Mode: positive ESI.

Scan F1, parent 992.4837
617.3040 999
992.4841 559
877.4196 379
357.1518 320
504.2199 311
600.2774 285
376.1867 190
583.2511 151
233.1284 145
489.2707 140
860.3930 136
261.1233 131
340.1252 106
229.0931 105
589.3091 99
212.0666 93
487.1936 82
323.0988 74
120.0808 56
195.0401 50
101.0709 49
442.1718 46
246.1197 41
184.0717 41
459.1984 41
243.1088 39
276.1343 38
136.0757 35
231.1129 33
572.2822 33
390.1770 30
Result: Likely formula C47H65N11O13 ([M+H]+, ion C47H66N11O13+). Estimated probability 0.86. Observed at 7.4 min.
Assigned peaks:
  m/z 101.0709 C4H9N2O+
  m/z 120.0808 C8H10N+
  m/z 184.0717 C7H10N3O3+
  m/z 195.0401 C8H7N2O4+
  m/z 212.0666 C8H10N3O4+
  m/z 229.0931 C8H13N4O4+
  m/z 233.1284 C13H17N2O2+
  m/z 246.1197 C8H16N5O4+
  m/z 261.1233 C14H17N2O3+
  m/z 340.1252 C13H18N5O6+
  m/z 504.2199 C22H30N7O7+
  m/z 860.3930 C42H54N9O11+
  m/z 992.4841 precursor

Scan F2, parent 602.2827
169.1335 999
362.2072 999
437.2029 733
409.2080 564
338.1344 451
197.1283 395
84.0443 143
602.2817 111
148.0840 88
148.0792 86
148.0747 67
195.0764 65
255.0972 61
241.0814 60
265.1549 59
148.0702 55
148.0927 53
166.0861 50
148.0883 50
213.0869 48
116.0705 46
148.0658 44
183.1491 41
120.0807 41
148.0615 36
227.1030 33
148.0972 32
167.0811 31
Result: Likely formula C29H39N5O9 ([M+H]+, ion C29H40N5O9+). Class: Polypeptides. Estimated probability 0.89. Observed at 8.1 min.
Assigned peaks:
  m/z 84.0443 C4H6NO+
  m/z 116.0705 C5H10NO2+
  m/z 120.0807 C8H10N+
  m/z 166.0861 C9H12NO2+
  m/z 169.1335 C9H17N2O+
  m/z 183.1491 C10H19N2O+
  m/z 195.0764 C9H11N2O3+
  m/z 197.1283 C10H17N2O2+
  m/z 213.0869 C9H13N2O4+
  m/z 241.0814 C10H13N2O5+
  m/z 255.0972 C11H15N2O5+
  m/z 265.1549 C14H21N2O3+
  m/z 338.1344 C15H20N3O6+
  m/z 362.2072 C19H28N3O4+
  m/z 409.2080 C19H29N4O6+
  m/z 437.2029 C20H29N4O7+
  m/z 602.2817 precursor
Ranked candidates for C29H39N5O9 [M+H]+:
  CC(C)C(NC(=O)C1CCCN1C(=O)C(CCC(=O)O)NC(=O)C1CCC(=O)N1)C(=O)NC(Cc1ccccc1)C(=O)O (in silico) 0.19
  other 0.81

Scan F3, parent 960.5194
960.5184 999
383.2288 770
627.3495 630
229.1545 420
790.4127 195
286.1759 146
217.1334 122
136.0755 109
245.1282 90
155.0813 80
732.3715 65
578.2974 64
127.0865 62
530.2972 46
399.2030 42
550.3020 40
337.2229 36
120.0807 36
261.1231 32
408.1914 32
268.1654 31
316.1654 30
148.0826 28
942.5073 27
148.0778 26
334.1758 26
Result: Low-mass fragments fit 155.0813 C7H11N2O2+, 136.0755 C8H10NO+, 127.0865 C6H11N2O+. Observed at 8.4 min.

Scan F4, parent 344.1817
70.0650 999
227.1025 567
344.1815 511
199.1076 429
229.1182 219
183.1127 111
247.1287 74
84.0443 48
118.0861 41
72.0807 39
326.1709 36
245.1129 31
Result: Tentatively Pro-Glu-Val, CC(C)C(NC(=O)C(CCC(=O)O)NC(=O)C1CCCN1)C(=O)O or a related isomer (C15H25N3O6, [M+H]+). Class: Carboxylic acids and derivatives. Estimated probability 0.53. Observed at 8.4 min.
Assigned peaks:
  m/z 70.0650 C4H8N+
  m/z 84.0443 C4H6NO+
  m/z 118.0861 C5H12NO2+
  m/z 183.1127 C9H15N2O2+
  m/z 199.1076 C9H15N2O3+
  m/z 227.1025 C10H15N2O4+
  m/z 229.1182 C10H17N2O4+
  m/z 247.1287 C10H19N2O5+
  m/z 344.1815 precursor
Ranked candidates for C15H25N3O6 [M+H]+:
  Pro-Glu-Val, CC(C)C(NC(=O)C(CCC(=O)O)NC(=O)C1CCCN1)C(=O)O 0.45
  other 0.55

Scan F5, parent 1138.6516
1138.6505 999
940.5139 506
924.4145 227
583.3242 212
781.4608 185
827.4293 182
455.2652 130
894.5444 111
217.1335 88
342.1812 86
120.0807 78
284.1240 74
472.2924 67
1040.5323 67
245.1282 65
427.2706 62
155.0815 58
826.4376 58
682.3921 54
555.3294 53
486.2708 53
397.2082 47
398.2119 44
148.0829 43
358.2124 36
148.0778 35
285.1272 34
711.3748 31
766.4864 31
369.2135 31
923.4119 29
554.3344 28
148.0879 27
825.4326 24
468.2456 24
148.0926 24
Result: Low-mass fragments fit 155.0815 C7H11N2O2+, 120.0807 C8H10N+. Observed at 9.0 min.

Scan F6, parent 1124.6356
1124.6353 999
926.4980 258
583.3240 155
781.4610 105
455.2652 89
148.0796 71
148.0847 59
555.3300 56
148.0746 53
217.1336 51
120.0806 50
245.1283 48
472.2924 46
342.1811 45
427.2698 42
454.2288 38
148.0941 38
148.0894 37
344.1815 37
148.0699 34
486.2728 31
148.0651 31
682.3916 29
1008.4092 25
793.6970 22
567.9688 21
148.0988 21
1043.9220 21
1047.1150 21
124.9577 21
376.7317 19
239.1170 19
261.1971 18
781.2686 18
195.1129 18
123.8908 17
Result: Low-mass fragments fit 120.0806 C8H10N+. Observed at 9.2 min.

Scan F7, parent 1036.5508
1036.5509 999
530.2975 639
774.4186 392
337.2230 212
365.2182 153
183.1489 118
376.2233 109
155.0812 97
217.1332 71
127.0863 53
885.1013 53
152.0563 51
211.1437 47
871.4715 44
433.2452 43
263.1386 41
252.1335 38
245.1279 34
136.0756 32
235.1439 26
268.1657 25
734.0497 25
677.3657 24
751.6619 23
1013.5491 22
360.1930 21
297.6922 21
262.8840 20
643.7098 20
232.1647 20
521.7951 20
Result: Low-mass fragments fit 155.0812 C7H11N2O2+, 136.0756 C8H10NO+, 127.0863 C6H11N2O+. Observed at 9.7 min.

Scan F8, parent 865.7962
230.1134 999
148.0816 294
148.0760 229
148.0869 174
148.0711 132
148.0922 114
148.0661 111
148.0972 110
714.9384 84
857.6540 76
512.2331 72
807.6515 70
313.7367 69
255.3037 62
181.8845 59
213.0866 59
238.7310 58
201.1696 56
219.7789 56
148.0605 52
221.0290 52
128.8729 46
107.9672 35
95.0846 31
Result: No confident match or formula. Observed at 10.5 min.

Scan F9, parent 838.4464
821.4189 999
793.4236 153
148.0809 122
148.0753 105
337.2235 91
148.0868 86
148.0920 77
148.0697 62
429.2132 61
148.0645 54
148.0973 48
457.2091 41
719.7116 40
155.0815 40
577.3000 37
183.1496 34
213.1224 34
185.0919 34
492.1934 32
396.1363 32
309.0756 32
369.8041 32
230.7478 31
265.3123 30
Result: Likely formula C41H56N8O10 ([M+NH4]+, ion C41H60N9O10+). Estimated probability 0.86. Observed at 11.1 min.
Assigned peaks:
  m/z 337.2235 C17H29N4O3+
  m/z 793.4236 C40H57N8O9+
  m/z 821.4189 C41H57N8O10+

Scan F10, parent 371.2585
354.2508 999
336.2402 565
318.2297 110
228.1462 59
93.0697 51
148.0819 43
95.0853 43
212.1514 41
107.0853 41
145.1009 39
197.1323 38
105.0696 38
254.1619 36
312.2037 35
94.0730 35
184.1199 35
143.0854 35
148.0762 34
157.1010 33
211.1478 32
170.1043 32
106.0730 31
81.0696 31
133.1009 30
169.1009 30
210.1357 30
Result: The ion is C24H35O3+. A better scan would help confirm this. Much of the strong signal is not assigned to this ion. Observed at 12.5 min.

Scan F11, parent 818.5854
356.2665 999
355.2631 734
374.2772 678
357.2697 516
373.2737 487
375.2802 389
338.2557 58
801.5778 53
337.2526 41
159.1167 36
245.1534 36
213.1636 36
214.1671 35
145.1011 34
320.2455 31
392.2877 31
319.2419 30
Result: The ion is C48H81O10+. The selected precursor is its M+1 isotope peak. Observed at 13.4 min.

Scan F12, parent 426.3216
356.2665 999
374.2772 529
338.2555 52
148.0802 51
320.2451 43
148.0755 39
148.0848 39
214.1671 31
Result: The ion is C24H44NO5+. A better scan would help confirm this. Much of the strong signal is not assigned to this ion. Observed at 13.5 min.

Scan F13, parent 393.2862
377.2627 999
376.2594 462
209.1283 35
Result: Tentative composition C21H37N4O3+. Much of the strong signal is not assigned to this ion. Observed at 13.7 min.

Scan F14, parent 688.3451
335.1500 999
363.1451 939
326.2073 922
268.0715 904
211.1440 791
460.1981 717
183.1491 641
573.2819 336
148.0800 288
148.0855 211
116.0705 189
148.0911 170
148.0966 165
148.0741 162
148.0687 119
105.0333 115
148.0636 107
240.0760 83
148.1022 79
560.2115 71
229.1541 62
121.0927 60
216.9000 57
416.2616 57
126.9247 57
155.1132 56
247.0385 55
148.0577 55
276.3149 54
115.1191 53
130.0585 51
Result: Tentative composition C36H46N7O7+. Estimated probability 0.69. Observed at 13.7 min.
Assigned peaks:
  m/z 105.0333 C7H5O+
  m/z 116.0705 C5H10NO2+
  m/z 183.1491 C10H19N2O+
  m/z 211.1440 C11H19N2O2+
  m/z 229.1541 C11H21N2O3+
  m/z 240.0760 C13H10N3O2+
  m/z 268.0715 C14H10N3O3+
  m/z 326.2073 C16H28N3O4+
  m/z 335.1500 C19H19N4O2+
  m/z 363.1451 C20H19N4O3+
  m/z 416.2616 C17H34N7O5+
  m/z 460.1981 C25H26N5O4+
  m/z 573.2819 C31H37N6O5+

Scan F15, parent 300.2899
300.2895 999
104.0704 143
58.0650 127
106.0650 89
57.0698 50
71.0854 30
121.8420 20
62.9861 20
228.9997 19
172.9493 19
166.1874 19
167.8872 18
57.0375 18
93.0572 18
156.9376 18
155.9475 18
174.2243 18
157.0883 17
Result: Likely formula C18H37NO2 ([M+H]+, ion C18H38NO2+). Estimated probability 0.78. Observed at 14.3 min.
Assigned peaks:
  m/z 57.0698 C4H9+
  m/z 58.0650 C3H8N+
  m/z 71.0854 C5H11+
  m/z 104.0704 C4H10NO2+
  m/z 300.2895 precursor
Ranked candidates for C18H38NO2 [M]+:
  laurcetium, CCCCCCCCCCCC[N+](C)(C)CC(=O)OCC 0.13
  other 0.87

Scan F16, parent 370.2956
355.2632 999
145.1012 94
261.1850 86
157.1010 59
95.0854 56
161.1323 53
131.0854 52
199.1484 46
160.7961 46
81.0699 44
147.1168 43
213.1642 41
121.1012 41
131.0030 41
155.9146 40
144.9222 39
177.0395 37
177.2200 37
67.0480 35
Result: Tentative composition C21H40NO4+. This spectrum alone may not be enough to confirm it. Much of the strong signal is not assigned to this ion. Observed at 14.4 min.

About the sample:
Organism or sample type: Escherichia coli
Mass spectrometer: Orbitrap Fusion Lumos
Preparation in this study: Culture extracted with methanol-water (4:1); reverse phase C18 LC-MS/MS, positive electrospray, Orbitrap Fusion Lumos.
Sample metadata: treatment: cholic acid and deoxycholic acid; strain: BL21(DE3); method: C18 reverse phase, positive ESI, Orbitrap Fusion Lumos; material: bacterial culture; genotype: expressing Bifidobacterium bile salt hydrolase; bile acid set: unconjugated (CD); extract: methanol-water (4:1)
Data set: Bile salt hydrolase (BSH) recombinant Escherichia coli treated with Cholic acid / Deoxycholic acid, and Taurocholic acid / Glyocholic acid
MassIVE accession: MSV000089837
